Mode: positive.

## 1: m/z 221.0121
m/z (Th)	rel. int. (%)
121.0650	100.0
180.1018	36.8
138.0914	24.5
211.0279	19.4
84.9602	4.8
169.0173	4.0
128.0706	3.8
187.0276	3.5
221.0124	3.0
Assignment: No annotation. It comes off at 4.1 min.

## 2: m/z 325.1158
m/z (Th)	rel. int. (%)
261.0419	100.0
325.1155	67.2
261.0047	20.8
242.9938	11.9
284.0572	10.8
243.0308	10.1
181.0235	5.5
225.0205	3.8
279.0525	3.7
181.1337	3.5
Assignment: Ion formula probably C16H18N2NaO4+. Another ion of the same compound would help confirm this. It comes off at 4.2 min.

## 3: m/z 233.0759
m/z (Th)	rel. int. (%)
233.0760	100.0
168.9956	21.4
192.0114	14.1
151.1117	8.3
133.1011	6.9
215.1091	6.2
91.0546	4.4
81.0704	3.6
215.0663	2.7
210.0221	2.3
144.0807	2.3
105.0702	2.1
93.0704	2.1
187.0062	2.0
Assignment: Neutral losses: H2O to 215.0663. Small ions: 144.0807 C10H10N+, 133.1011 C10H13+, 105.0702 C8H9+, 93.0704 C7H9+, 91.0546 C7H7+, 81.0704 C6H9+. It comes off at 4.2 min.

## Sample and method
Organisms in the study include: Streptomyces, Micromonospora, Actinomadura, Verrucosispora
Instrument: Q Exactive
Time: 7 days
Method: Q Exactive, C18, positive mode
Extract: ethyl acetate
Medium: medium A1
Material: bacterial culture crude extract
Strain: PTE-030
Data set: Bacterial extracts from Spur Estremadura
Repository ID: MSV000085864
